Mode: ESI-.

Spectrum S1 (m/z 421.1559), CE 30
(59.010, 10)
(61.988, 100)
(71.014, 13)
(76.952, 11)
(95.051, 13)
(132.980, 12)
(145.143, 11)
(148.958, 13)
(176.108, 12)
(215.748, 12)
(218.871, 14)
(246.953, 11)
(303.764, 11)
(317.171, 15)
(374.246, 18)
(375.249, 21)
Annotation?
Low-mass fragments fit 95.051 C6H7O-, 71.014 C3H3O2-. Retention time: 2.3 min.

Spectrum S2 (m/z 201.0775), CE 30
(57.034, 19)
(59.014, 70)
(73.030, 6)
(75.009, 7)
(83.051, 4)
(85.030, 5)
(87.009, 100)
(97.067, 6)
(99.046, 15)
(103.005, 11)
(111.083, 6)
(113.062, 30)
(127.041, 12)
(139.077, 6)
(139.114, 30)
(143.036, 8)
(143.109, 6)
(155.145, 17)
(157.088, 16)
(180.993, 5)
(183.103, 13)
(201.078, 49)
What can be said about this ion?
Ion formula probably C9H13O5-. (p = 0.85) The spectrum may be mixed. Retention time: 2.4 min.
Annotated peaks: 57.034: C3H5O- | 59.014: C2H3O2- | 73.030: C3H5O2- | 75.009: C2H3O3- | 83.051: C5H7O- | 85.030: C4H5O2- | 87.009: C3H3O3- | 97.067: C6H9O- | 99.046: C5H7O2- | 111.083: C7H11O- | 139.077: C8H11O2- | 143.036: C6H7O4- | 157.088: C8H13O3- | 201.078: C9H13O5- (precursor)

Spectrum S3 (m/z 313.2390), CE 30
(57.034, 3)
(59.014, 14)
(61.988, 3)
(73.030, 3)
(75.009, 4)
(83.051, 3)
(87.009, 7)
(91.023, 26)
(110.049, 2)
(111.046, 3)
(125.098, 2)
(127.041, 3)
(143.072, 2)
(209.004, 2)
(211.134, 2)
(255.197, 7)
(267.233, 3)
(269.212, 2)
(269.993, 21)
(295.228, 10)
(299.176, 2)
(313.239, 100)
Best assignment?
Ion formula probably C18H33O4-. (p = 0.89). Retention time: 2.4 min.
Annotated peaks: 57.034: C3H5O- | 59.014: C2H3O2- | 73.030: C3H5O2- | 75.009: C2H3O3- | 83.051: C5H7O- | 87.009: C3H3O3- | 125.098: C8H13O- | 127.041: C6H7O3- | 143.072: C7H11O3- | 211.134: C12H19O3- | 255.197: C15H27O3- | 267.233: C17H31O2- | 269.212: C16H29O3- | 295.228: C18H31O3- | 313.239: C18H33O4- (precursor)

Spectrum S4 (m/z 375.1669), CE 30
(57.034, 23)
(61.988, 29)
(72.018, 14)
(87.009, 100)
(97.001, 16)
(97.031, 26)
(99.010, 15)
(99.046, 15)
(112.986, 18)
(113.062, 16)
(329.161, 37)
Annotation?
Neutral losses: CH2O2 to 329.161. Low-mass fragments fit 87.009 C3H3O3-, 57.034 C3H5O-. Retention time: 2.5 min.

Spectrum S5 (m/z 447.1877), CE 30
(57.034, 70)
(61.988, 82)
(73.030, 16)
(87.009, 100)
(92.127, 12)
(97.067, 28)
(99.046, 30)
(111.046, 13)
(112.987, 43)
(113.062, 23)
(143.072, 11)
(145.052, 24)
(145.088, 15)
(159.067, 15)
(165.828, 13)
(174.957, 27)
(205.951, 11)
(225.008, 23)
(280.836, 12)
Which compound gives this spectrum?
Low-mass fragments fit 145.088 C7H13O3-, 87.009 C3H3O3-, 73.030 C3H5O2-, 57.034 C3H5O-. Retention time: 2.5 min.

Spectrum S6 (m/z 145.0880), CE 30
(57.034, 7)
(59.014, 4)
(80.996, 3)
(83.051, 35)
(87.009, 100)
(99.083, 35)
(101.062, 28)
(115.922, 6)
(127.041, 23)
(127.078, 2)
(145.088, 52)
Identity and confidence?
Ion formula probably C7H13O3-. (p = 0.77) The spectrum may be mixed. Retention time: 2.5 min.
Annotated peaks: 57.034: C3H5O- | 83.051: C5H7O- | 87.009: C3H3O3- | 99.083: C6H11O- | 101.062: C5H9O2- | 145.088: C7H13O3- (precursor)

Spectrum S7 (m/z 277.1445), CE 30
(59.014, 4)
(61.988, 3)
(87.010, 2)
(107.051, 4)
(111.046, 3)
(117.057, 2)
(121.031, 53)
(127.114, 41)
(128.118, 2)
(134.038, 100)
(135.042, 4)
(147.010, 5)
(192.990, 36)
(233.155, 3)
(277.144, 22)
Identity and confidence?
The ion is C16H21O4-. Class: Benzene and substituted derivatives. This scan alone may not settle the call. (p = 0.98). Retention time: 2.6 min.
Annotated peaks: 121.031: C7H5O2- | 127.114: C8H15O- | 134.038: C8H6O2-• | 277.144: C16H21O4- (precursor)

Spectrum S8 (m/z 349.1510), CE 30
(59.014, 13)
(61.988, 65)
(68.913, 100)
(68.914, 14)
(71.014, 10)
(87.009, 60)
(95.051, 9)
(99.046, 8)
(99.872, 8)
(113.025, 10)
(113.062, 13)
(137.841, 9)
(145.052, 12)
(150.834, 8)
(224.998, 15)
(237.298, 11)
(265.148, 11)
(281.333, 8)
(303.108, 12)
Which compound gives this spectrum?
Ion formula probably C15H25O9-. Some main peaks are unassigned, so the spectrum may be mixed. Retention time: 2.6 min.

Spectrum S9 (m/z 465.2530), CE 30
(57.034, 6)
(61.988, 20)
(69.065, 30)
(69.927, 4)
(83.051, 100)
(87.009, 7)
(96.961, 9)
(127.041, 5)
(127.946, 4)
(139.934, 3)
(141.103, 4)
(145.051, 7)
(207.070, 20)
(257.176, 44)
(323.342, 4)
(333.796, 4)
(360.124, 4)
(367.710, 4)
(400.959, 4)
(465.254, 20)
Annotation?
Low-mass fragments fit 87.009 C3H3O3-, 83.051 C5H7O-, 57.034 C3H5O-. The spectrum may be mixed. Retention time: 2.8 min.

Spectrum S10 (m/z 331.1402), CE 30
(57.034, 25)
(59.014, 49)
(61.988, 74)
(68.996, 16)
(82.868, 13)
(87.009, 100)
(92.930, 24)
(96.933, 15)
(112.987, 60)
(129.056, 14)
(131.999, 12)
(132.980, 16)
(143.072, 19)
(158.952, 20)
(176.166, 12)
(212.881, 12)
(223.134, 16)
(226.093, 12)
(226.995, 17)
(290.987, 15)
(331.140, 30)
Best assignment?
Low-mass fragments fit 143.072 C7H11O3-, 129.056 C6H9O3-, 87.009 C3H3O3-, 59.014 C2H3O2-, 57.034 C3H5O-. Retention time: 2.9 min.

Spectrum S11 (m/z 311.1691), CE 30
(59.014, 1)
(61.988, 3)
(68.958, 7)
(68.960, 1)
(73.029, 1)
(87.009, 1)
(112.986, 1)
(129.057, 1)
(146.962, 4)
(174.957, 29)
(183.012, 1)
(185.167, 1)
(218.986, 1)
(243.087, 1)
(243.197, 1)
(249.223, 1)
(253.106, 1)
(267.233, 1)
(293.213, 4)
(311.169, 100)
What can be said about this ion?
Ion formula probably C17H27O3S-. The spectrum may be mixed. Retention time: 2.9 min.

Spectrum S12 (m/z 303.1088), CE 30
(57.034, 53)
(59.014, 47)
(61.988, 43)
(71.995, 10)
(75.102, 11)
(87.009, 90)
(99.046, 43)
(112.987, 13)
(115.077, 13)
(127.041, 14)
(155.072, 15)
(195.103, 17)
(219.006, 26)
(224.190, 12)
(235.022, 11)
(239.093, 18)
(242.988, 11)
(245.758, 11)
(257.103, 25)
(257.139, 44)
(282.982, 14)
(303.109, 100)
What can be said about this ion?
Neutral losses: CH2O2 to 257.103, CH2O2 + H2O to 239.093. Formula candidates: C13H19O8- 0.86. Under C13H19O8-: fragment formulas: 257.103 C12H17O6-, 239.093 C12H15O5-, 195.103 C11H15O3-, 155.072 C8H11O3-, 127.041 C6H7O3-, 115.077 C6H11O2-, 99.046 C5H7O2-, 87.009 C3H3O3-, 59.014 C2H3O2-, 57.034 C3H5O-. Retention time: 3.0 min.

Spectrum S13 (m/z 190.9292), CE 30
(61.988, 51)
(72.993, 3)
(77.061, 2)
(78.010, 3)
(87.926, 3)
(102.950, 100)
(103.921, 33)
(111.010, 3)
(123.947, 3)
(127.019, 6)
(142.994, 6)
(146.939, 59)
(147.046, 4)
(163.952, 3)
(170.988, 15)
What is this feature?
Reads as inorganic or metal-containing ion. (p = 0.80). Retention time: 3.0 min.

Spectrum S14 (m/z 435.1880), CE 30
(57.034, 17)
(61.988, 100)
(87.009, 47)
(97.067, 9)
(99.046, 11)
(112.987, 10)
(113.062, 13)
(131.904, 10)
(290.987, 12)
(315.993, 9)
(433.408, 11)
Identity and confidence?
Low-mass fragments fit 113.062 C6H9O2-, 97.067 C6H9O-, 87.009 C3H3O3-, 57.034 C3H5O-. Formula candidates: C20H27N4O7- 0.12. Retention time: 3.0 min.

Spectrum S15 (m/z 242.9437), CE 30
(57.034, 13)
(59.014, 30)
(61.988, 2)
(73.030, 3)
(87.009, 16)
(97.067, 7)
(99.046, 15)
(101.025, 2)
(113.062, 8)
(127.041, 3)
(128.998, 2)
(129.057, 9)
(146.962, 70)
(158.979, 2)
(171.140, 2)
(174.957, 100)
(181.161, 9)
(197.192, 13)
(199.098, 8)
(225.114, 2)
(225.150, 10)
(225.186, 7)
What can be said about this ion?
Low-mass fragments fit 59.014 C2H3O2-. The spectrum may be mixed. Retention time: 3.0 min.

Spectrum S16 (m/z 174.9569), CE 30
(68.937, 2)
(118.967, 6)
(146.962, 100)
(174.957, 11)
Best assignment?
Reads as inorganic or metal-containing ion. (p = 0.80). Retention time: 3.1 min.

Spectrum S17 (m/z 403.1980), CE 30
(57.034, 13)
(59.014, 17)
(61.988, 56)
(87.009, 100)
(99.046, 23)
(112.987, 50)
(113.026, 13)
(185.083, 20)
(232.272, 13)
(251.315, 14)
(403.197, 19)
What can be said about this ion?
Ion formula probably C19H31O9-. The call may need more than this one scan. (p = 0.77) The spectrum may be mixed. Retention time: 3.2 min.
Annotated peaks: 57.034: C3H5O- | 59.014: C2H3O2- | 87.009: C3H3O3- | 99.046: C5H7O2- | 185.083: C9H13O4- | 403.197: C19H31O9- (precursor)

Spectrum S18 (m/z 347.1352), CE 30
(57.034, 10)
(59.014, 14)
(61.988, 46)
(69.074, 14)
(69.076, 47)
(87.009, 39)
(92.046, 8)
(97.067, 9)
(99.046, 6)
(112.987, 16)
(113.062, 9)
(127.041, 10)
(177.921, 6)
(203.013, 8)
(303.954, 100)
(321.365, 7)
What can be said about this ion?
Ion formula probably C15H23O9-. Some main peaks are unassigned, so the spectrum may be mixed. Retention time: 3.2 min.

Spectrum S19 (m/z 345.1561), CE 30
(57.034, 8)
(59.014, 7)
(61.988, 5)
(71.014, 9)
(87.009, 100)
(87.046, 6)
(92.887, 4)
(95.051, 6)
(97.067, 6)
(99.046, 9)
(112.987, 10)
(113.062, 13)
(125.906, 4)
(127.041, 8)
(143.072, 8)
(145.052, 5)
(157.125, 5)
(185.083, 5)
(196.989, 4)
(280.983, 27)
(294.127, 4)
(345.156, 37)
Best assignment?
Ion formula probably C16H25O8-. The call may need more than this one scan. (p = 0.67). Retention time: 3.3 min.
Annotated peaks: 57.034: C3H5O- | 59.014: C2H3O2- | 71.014: C3H3O2- | 87.009: C3H3O3- | 87.046: C4H7O2- | 95.051: C6H7O- | 97.067: C6H9O- | 99.046: C5H7O2- | 127.041: C6H7O3- | 143.072: C7H11O3- | 145.052: C6H9O4- | 185.083: C9H13O4- | 345.156: C16H25O8- (precursor)

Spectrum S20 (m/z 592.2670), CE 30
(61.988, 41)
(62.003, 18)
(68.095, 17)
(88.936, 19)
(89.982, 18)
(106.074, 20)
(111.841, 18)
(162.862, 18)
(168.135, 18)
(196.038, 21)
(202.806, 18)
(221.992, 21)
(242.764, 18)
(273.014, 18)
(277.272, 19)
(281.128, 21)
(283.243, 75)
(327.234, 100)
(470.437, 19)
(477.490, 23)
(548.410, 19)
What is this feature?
Ion formula probably C28H44NNaO9P-. Another ion of the same compound would help confirm this. (p = 0.68). Retention time: 3.3 min.
Annotated peaks: 62.003: C4N- | 273.014: C8H11NaO7P- | 283.243: C21H31- | 327.234: C22H31O2-

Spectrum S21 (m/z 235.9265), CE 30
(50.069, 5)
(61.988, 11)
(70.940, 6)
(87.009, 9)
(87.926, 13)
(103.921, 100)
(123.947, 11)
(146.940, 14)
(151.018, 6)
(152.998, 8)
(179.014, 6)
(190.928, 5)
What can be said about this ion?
Reads as inorganic or metal-containing ion. (p = 0.80). Retention time: 3.4 min.

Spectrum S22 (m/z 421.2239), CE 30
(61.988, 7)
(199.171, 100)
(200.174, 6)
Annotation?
Formula candidates: C24H29N4O3- 0.12. Retention time: 3.7 min.

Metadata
Sample origin: Homo sapiens
Acquired on: Thermo Q Exactive Orbitrap
Preparation in this study: Cells scraped, lipids extracted with methanol/MTBE/water, upper phase dried; reversed-phase C18 LC on Thermo Q Exactive Orbitrap with positive/negative polarity switching.
Study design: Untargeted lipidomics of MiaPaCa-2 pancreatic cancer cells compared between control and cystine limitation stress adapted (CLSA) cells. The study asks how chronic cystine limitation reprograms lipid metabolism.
Material: pancreatic cancer cells
Strain: MiaPaCa-2
Extract: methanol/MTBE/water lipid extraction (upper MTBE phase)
This injection: chromatography: Reversed phase; Cadenza CD-C18 HPLC column (3.0 μm) 2.0 mm i.d. x 150 mm length (Imtakt, CD025)
Title: The effects of cystine limitation stress adaptation (CLSA) to lipidomics changes in pancreatic cancer cells
